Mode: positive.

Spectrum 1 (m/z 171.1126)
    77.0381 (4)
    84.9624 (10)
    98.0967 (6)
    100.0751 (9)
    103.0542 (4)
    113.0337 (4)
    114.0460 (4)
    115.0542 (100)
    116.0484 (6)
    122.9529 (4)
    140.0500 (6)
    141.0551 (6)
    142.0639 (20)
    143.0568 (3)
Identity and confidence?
Best ion formula, uncertain: C8H15N2O2+. Much of the strong signal is not assigned to this ion. Observed at 117 s.

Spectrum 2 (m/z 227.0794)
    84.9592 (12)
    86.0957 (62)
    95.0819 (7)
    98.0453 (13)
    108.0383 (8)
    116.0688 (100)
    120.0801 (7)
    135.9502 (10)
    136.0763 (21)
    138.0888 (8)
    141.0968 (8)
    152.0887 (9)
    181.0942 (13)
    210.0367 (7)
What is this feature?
Best ion formula, uncertain: C11H12N2NaO2+. Another ion of the same compound would help confirm this. Observed at 120 s.

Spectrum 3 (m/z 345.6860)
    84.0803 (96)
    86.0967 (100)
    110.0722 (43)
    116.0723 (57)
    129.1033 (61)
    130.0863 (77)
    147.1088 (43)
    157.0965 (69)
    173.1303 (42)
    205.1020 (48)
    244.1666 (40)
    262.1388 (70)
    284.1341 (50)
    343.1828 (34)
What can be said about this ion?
Fragments with one fitting formula: 86.0967 C5H12N+, 84.0803 C5H10N+. Observed at 129 s.

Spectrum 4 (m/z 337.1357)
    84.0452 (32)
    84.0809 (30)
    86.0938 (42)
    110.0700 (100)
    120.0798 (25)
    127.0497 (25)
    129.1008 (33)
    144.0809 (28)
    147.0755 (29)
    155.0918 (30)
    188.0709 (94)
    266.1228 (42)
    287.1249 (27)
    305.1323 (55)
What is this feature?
Fragments with one fitting formula: 155.0918 C6H11N4O+, 147.0755 C5H11N2O3+, 144.0809 C10H10N+, 127.0497 C5H7N2O2+, 84.0809 C5H10N+, 84.0452 C4H6NO+. Observed at 129 s.

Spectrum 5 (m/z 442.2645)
    86.0623 (12)
    86.0970 (18) <C5H12N+>
    129.1030 (35) <C6H13N2O+>
    133.0599 (10) <C4H9N2O3+>
    143.0819 (27) <C6H11N2O2+>
    167.0770 (11)
    169.1354 (20)
    185.1693 (11)
    208.0832 (10) <C8H10N5O2+>
    213.0861 (16) <C9H13N2O4+>
    230.1118 (100)
    231.1168 (10)
    242.1170 (9) <C15H16NO2+>
    244.1300 (19) <C10H18N3O4+>
Identity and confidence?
Best ion formula, uncertain: C20H36N5O6+. A better scan would help confirm this. Observed at 119 s.

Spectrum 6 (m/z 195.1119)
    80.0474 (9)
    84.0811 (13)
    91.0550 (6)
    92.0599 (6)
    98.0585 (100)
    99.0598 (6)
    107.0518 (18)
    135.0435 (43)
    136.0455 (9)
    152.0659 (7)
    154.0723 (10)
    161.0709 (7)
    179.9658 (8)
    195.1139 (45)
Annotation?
The ion is C10H15N2O2+. A better scan would help confirm this. Much of the strong signal is not assigned to this ion. Observed at 124 s.

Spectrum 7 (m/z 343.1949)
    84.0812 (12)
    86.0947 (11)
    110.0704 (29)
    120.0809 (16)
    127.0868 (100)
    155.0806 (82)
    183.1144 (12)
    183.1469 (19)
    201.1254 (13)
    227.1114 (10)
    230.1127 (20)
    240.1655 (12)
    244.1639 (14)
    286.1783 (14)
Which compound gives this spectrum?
Fragments with one fitting formula: 127.0868 C6H11N2O+, 120.0809 C8H10N+, 110.0704 C5H8N3+, 84.0812 C5H10N+. Observed at 112 s.

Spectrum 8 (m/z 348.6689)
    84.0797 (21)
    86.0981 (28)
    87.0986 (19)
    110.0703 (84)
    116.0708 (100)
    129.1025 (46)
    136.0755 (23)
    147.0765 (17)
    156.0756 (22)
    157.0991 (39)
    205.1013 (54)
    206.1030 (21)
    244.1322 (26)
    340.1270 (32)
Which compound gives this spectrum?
Fragments with one fitting formula: 147.0765 C5H11N2O3+, 129.1025 C6H13N2O+, 116.0708 C5H10NO2+. Observed at 131 s.

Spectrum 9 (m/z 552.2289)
    84.0801 (9) <C5H10N+>
    86.0617 (12)
    110.0725 (12)
    136.0751 (73) <C8H10NO+>
    141.1028 (8) <C7H13N2O+>
    159.0754 (15)
    181.1341 (6) <C10H17N2O+>
    203.1013 (100)
    204.1039 (17)
    299.0481 (6)
    324.1340 (7) <C18H18N3O3+>
    360.1587 (7)
    389.4701 (8)
    447.2041 (7)
Identity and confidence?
Ion C24H34N5O10+, likely [M+H]+ of C24H33N5O10; structure open. Likely class: Polypeptides. A better scan would help confirm this. Observed at 130 s.
Candidates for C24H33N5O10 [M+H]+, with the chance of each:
- CC(NC(=O)C(N)CC(=O)O)C(=O)NC(Cc1ccc(O)cc1)C(=O)N1CCCC1C(=O)NC(CO)C(=O)O: 44%
- none of these: 56%

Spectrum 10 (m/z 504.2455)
    84.0796 (10)
    102.0555 (9) <C4H8NO2+>
    129.1024 (7) <C6H13N2O+>
    130.0487 (13)
    147.0763 (43) <C5H11N2O3+>
    187.1058 (11)
    203.0984 (8)
    227.1030 (14) <C10H15N2O4+>
    230.1398 (8)
    233.1277 (27) <C13H17N2O2+>
    237.1271 (6) <C17H17O+>
    244.1278 (100) <C10H18N3O4+>
    245.1299 (7)
    269.1634 (5)
Which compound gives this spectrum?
Ion C24H34N5O7+, likely [M+H]+ of C24H33N5O7; structure open. Likely class: Polypeptides. A better scan would help confirm this. Observed at 112 s.
Candidates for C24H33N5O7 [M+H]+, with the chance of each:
- NC(=O)CCC(NC(=O)C1CCCN1C(=O)C(Cc1ccc(O)cc1)NC(=O)C1CCCN1)C(=O)O (in silico): 17%
- none of these: 83%

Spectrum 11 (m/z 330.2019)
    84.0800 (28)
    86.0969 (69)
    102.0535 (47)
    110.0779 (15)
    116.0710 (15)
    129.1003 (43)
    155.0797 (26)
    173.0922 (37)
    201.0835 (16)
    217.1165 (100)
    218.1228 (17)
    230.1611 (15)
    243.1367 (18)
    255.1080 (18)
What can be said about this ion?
Best ion formula, uncertain: C15H28N3O5+. Observed at 131 s.

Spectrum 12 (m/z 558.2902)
    86.0934 (14)
    127.0868 (14) <C6H11N2O+>
    143.0767 (16)
    147.0737 (10)
    171.0761 (100) <C7H11N2O3+>
    197.1284 (13) <C10H17N2O2+>
    247.1102 (17) <C16H13N3+•>
    256.1643 (21)
    284.1599 (32) <C13H22N3O4+>
    304.1290 (12)
    341.2051 (11)
    373.7193 (12)
    417.1800 (14)
    430.2245 (36) <C13H32N7O9+>
Identity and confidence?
Ion C23H40N7O9+, likely [M+H]+ of C23H39N7O9; structure open. A better scan would help confirm this. Observed at 125 s.

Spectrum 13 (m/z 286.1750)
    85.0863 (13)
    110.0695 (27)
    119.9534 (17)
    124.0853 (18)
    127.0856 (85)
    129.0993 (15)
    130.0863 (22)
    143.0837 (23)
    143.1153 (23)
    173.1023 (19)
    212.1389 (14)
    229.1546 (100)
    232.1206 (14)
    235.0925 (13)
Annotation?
The ion is C13H24N3O4+. A better scan would help confirm this. Observed at 127 s.

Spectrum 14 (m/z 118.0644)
    77.0400 (7)
    78.9844 (4)
    89.0381 (31) <C7H5+ (CH3N lost)>
    90.0465 (19) <C7H6+•>
    90.9040 (4)
    91.0538 (100) <C7H7+ (HCN lost)>
    92.0551 (7)
    95.0597 (4)
    98.9609 (3)
    103.0522 (9)
    105.0460 (4)
    115.0529 (7)
    116.0541 (10)
    118.0645 (28) <precursor>
What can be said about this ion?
The ion is C8H8N+. A better scan would help confirm this. Observed at 117 s.

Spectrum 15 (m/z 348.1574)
    84.0446 (25) <C4H6NO+>
    86.0963 (26) <C5H12N+>
    110.0684 (24)
    128.1063 (38) <C7H14NO+>
    129.1028 (34) <C6H13N2O+>
    130.0590 (27)
    132.1011 (21) <C6H14NO2+>
    146.0620 (32)
    157.0972 (48) <C7H13N2O2+>
    158.0953 (19)
    171.0744 (29)
    173.1281 (50) <C8H17N2O2+>
    183.1126 (23) <C9H15N2O2+>
    201.1223 (100) <C9H17N2O3+>
Best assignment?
Best ion formula, uncertain: C14H26N3O5S+. Observed at 121 s.
Candidates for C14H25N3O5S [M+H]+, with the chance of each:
- Thr-Met-Pro, CSCCC(NC(=O)C(N)C(C)O)C(=O)N1CCCC1C(=O)O: 13%
- none of these: 87%

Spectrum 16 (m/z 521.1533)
    84.0449 (15) <C4H6NO+>
    86.0954 (26) <C5H12N+>
    146.0267 (100) <C5H8NO2S+>
    147.0749 (15)
    148.0588 (17)
    164.1082 (13)
    188.0700 (23) <C11H10NO2+>
    212.1296 (22) <C14H16N2+•>
    217.0649 (53)
    218.0667 (15)
    230.1398 (50) <C11H20NO4+>
    244.1273 (34) <C16H20S+•>
    245.0670 (16)
    259.0888 (26)
Identity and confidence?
Best ion formula, uncertain: C19H29N4O11S+. Observed at 118 s.

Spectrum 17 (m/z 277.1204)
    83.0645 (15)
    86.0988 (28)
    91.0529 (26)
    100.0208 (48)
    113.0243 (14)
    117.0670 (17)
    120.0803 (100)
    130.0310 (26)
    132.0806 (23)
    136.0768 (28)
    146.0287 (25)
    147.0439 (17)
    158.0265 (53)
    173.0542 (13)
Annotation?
Fragments with one fitting formula: 132.0806 C9H10N+, 120.0803 C8H10N+. Observed at 124 s.

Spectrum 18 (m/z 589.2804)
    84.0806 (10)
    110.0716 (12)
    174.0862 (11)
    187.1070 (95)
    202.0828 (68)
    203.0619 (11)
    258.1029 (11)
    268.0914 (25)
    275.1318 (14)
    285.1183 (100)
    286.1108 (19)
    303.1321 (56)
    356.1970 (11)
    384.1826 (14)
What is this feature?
Fragments with one fitting formula: 174.0862 C6H12N3O3+, 84.0806 C5H10N+. Observed at 131 s.

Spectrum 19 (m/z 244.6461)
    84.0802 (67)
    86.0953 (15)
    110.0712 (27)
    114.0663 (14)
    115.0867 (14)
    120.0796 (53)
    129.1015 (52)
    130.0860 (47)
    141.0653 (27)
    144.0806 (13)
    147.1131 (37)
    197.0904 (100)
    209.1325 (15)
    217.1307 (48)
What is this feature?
No confident match or formula. Observed at 134 s.

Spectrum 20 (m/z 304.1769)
    86.0960 (14) <C5H12N+>
    91.0540 (17) <C7H7+>
    98.0589 (31)
    120.0806 (20) <C8H10N+>
    132.1017 (6) <C6H14NO2+>
    172.1097 (7)
    200.1088 (26)
    217.1330 (54) <C13H17N2O+ (C2H5N3O lost)>
    218.1346 (8)
    244.1480 (7)
    245.1283 (100) <C14H17N2O2+ (CH5N3 lost)>
    246.1306 (15)
    287.1517 (11) <C15H19N4O2+ (NH3 lost)>
    304.1762 (28) <precursor>
Annotation?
Likely N=C(N)NCCCC1NC(=O)C(Cc2ccccc2)NC1=O or a close isomer (C15H21N5O2, [M+H]+). Likely class: Carboxylic acids and derivatives. Observed at 113 s.
Candidates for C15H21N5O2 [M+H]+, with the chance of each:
- N=C(N)NCCCC1NC(=O)C(Cc2ccccc2)NC1=O: 73%
- none of these: 27%

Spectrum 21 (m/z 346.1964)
    84.0444 (45) <C4H6NO+>
    84.0786 (30)
    101.0711 (31) <C4H9N2O+>
    102.0530 (65)
    110.0710 (65) <C5H8N3+>
    116.0687 (29)
    126.0532 (22)
    127.0857 (24) <C6H11N2O+>
    156.1007 (35)
    157.0965 (40) <C7H13N2O2+>
    183.1124 (100) <C9H15N2O2+>
    189.0863 (28) <C7H13N2O4+>
    201.1222 (93) <C9H17N2O3+>
    221.1051 (24) <C12H15NO3+•>
Annotation?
Ion C15H28N3O6+, likely [M+H]+ of C15H27N3O6; structure open. A better scan would help confirm this. Observed at 117 s.

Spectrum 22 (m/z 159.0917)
    90.0474 (25) <C7H6+•>
    102.0884 (9)
    105.0679 (14)
    115.0532 (43) <C9H7+ (CH4N2 lost)>
    117.0572 (100) <C8H7N+•>
    124.9994 (10)
    130.0643 (79) <C9H8N+ (CH3N lost)>
    131.0709 (10)
    132.0786 (68)
    133.0846 (12)
    140.0488 (10)
    142.0642 (63) <C10H8N+ (NH3 lost)>
    143.0693 (23)
    159.0900 (48) <precursor>
What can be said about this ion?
Ion C10H11N2+, likely [M+H]+ of C10H10N2; structure open. Likely class: Indoles and derivatives. A better scan would help confirm this. Observed at 114 s.
Candidates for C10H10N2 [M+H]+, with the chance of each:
- 1,2,3,4-tetrahydropyrrolo[2,3-b]indole, c1ccc2c3c([nH]c2c1)NCC3: 35%
- 3-(aziridin-2-yl)-1H-indole, c1ccc2c(C3CN3)c[nH]c2c1: 13%
- 2-(1H-indol-3-yl)ethanimine, N=CCc1c[nH]c2ccccc12: 7%
- none of these: 45%

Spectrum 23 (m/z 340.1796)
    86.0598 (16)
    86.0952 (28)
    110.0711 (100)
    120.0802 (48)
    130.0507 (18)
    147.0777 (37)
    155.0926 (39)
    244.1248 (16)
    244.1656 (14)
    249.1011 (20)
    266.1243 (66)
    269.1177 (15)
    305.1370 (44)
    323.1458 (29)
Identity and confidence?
Fragments with one fitting formula: 130.0507 C5H8NO3+, 120.0802 C8H10N+, 110.0711 C5H8N3+, 86.0598 C4H8NO+. Observed at 129 s.

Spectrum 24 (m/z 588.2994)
    173.1288 (17) <C8H17N2O2+>
    185.0537 (17)
    187.1063 (67)
    188.0690 (44)
    198.0853 (16)
    202.0821 (100) <C7H12N3O4+>
    259.1053 (16)
    268.0906 (37)
    275.1405 (16) <C15H19N2O3+>
    285.1181 (76)
    286.1033 (12)
    286.1257 (19)
    303.1287 (49)
    384.1880 (15)
Best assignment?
Best ion formula, uncertain: C24H42N7O10+. A better scan would help confirm this. Observed at 118 s.

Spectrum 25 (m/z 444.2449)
    86.0968 (35) <C5H12N+>
    87.0524 (13)
    129.1006 (13)
    130.0501 (34) <C5H8NO3+>
    133.0581 (11)
    147.0764 (78) <C5H11N2O3+>
    166.0831 (10)
    171.0786 (10) <C10H9N3+•>
    173.1278 (49) <C8H17N2O2+>
    174.1297 (16)
    213.0882 (24) <C9H13N2O4+>
    227.1044 (16) <C13H13N3O+•>
    230.1129 (91) <C9H16N3O4+>
    244.1273 (100)
Which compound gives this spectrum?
Ion C19H34N5O7+, likely [M+H]+ of C19H33N5O7; structure open. Observed at 129 s.

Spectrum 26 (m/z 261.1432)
    84.0440 (98) <C4H6NO+>
    84.0803 (54) <C5H10N+>
    86.0959 (100) <C5H12N+>
    110.0731 (20)
    120.0810 (18) <C8H10N+>
    129.1016 (36) <C6H13N2O+>
    130.0867 (16) <C6H12NO2+>
    147.1120 (32) <C6H15N2O2+>
    150.0580 (27)
    152.1054 (26)
    167.0787 (20)
    226.1561 (35)
    244.1267 (21)
    244.1651 (15)
Which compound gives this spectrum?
Ion C11H21N2O5+, likely [M+H]+ of C11H20N2O5; structure open. A better scan would help confirm this. Observed at 132 s.
Candidates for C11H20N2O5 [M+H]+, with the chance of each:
- gamma-Glu-Ile, CCC(C)C(NC(=O)CCC(N)C(=O)O)C(=O)O: 15%
- Gaburedin B, CC(C)CC(NC(=O)NCCCC(=O)O)C(=O)O: 6%
- 2-[[(4S)-4-amino-4-carboxybutanoyl]amino]hexanoic acid, CCCCC(NC(=O)CCC(N)C(=O)O)C(=O)O: 6%
- Glu-Leu, CC(C)CC(NC(=O)C(N)CCC(=O)O)C(=O)O: 5%
- gamma-Glutamylleucine, CC(C)CC(NC(=O)CCC(N)C(=O)O)C(=O)O: 4%
- none of these: 64%

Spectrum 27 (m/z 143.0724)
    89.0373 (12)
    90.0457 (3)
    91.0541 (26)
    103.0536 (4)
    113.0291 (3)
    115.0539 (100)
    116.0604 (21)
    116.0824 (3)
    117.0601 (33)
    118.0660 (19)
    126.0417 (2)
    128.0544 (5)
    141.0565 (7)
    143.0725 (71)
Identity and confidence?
Losses from the precursor: HCN to 116.0604. Fragments with one fitting formula: 115.0539 C9H7+, 91.0541 C7H7+. Observed at 118 s.

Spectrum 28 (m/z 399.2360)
    84.0444 (27) <C4H6NO+>
    86.0966 (28) <C5H12N+>
    110.0707 (21) <C5H8N3+>
    116.0700 (72) <C5H10NO2+>
    127.0838 (19)
    129.0993 (31)
    158.0924 (60) <C6H12N3O2+>
    175.1174 (40)
    187.1081 (21) <C8H15N2O3+>
    188.0716 (25) <C11H10NO2+>
    197.1300 (36)
    253.1715 (20)
    269.1246 (24) <C11H17N4O4+>
    399.2359 (100) <precursor>
Best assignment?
Tentatively Pyroglutamylisoleucylarginine, CCC(C)C(NC(=O)C1CCC(=O)N1)C(=O)NC(CCCN=C(N)N)C(=O)O or a related isomer (C17H30N6O5, [M+H]+). Observed at 113 s.

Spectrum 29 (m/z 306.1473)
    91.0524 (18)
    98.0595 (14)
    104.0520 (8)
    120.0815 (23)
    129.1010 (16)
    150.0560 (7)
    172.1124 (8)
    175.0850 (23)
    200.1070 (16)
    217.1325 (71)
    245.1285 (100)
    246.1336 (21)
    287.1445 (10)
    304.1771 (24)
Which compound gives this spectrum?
Best ion formula, uncertain: C12H24N3O4S+. A better scan would help confirm this. Observed at 119 s.

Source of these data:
Species: Gardnerella vaginalis
Mass spectrometer: maXis
Study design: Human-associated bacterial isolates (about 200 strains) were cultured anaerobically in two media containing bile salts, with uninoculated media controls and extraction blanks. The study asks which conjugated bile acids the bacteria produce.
Sample metadata: time: 72 h anaerobic incubation; method: polar C18 reverse phase, positive ESI, maXis Q-ToF; strain: Gardnerella vaginalis JCP7719; medium: reinforced clostridial medium with bile salts; material: bacterial culture; extract: methanol
Study: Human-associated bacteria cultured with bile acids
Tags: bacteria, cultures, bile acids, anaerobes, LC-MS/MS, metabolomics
